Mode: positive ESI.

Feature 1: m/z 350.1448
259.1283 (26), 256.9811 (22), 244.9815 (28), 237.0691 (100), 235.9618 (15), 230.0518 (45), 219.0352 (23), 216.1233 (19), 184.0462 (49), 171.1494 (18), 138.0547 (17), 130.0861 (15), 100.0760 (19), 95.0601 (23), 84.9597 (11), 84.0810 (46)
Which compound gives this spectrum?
By mass alone: 171.1494 C9H19N2O+, 130.0861 C6H12NO2+, 100.0760 C5H10NO+, 95.0601 C5H7N2+, 84.0810 C5H10N+. Commonly read as 84.0810 (lysine or pipecolate immonium), though other structures fit. RT 0.2 min.

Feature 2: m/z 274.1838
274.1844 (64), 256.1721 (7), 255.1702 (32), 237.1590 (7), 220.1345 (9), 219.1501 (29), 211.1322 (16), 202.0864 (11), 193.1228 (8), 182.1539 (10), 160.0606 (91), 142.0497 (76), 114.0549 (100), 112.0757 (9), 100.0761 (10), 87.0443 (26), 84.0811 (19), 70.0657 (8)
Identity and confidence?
Tentative composition C13H25N2O4+. What was isolated is the M+1 isotope of that ion. RT 2.5 min.

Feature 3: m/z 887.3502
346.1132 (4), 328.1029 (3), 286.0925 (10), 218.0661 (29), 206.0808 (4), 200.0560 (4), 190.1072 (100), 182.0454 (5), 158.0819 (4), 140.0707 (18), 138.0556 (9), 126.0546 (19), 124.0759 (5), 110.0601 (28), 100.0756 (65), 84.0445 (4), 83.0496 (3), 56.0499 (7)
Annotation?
By mass alone: 140.0707 C7H10NO2+, 138.0556 C7H8NO2+, 124.0759 C7H10NO+, 110.0601 C6H8NO+, 100.0756 C5H10NO+, 56.0499 C3H6N+. RT 2.5 min.

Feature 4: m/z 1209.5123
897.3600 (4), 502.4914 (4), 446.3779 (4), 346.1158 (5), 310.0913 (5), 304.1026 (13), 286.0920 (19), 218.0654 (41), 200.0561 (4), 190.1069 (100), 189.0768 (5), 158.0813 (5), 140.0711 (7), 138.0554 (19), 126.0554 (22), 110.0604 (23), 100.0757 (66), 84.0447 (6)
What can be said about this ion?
By mass alone: 158.0813 C7H12NO3+, 140.0711 C7H10NO2+, 138.0554 C7H8NO2+, 126.0554 C6H8NO2+, 110.0604 C6H8NO+, 100.0757 C5H10NO+, 84.0447 C4H6NO+. RT 2.9 min.

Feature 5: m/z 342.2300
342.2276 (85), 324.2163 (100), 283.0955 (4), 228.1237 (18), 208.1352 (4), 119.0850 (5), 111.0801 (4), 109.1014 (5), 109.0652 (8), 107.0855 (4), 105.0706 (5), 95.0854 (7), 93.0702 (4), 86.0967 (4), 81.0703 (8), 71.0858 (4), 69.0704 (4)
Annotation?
By mass alone: 119.0850 C9H11+, 109.1014 C8H13+, 109.0652 C7H9O+, 105.0706 C8H9+, 95.0854 C7H11+, 81.0703 C6H9+. RT 4.1 min.

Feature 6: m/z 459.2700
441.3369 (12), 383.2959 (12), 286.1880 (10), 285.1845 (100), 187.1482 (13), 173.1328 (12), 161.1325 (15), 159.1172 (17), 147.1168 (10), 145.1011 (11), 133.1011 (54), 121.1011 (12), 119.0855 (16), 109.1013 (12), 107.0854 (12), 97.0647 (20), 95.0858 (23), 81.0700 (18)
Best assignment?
Ranked ion formulas (unconfirmed): C22H39N2O8+ 0.60. Under C22H39N2O8+: peaks explained: 285.1845 C19H25O2+, 187.1482 C14H19+, 173.1328 C13H17+, 161.1325 C12H17+, 159.1172 C12H15+, 147.1168 C11H15+, 145.1011 C11H13+, 133.1011 C10H13+, 121.1011 C9H13+, 119.0855 C9H11+, 109.1013 C8H13+, 107.0854 C8H11+, 97.0647 C6H9O+, 95.0858 C7H11+, 81.0700 C6H9+. RT 5.2 min.

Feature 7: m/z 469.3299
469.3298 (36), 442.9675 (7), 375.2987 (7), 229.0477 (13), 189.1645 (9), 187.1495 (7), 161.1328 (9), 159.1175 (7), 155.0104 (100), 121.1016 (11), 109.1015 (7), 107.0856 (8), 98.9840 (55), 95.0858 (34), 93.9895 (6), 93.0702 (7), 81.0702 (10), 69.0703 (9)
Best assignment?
Tentative composition C30H45O4+. This scan alone may not settle the call. Much of the strong signal is not assigned to this ion. RT 6.5 min.

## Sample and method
Species: Mus musculus
Instrument: Q Exactive
Preparation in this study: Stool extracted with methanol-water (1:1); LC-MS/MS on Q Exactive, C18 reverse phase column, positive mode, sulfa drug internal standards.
This injection: material: stool; extract: methanol-water (1:1); sleep: ad libitum; latitude and longitude as deposited: 42.06 N, 87.67 W; treatment: BBS (control); time: necropsy; method: C18 reverse phase, positive mode, Q Exactive; strain: C57BL/6N
Project: ONR Primary - Stool
Tags: sleep, GNPS, ONR, Stool, Metabolomics
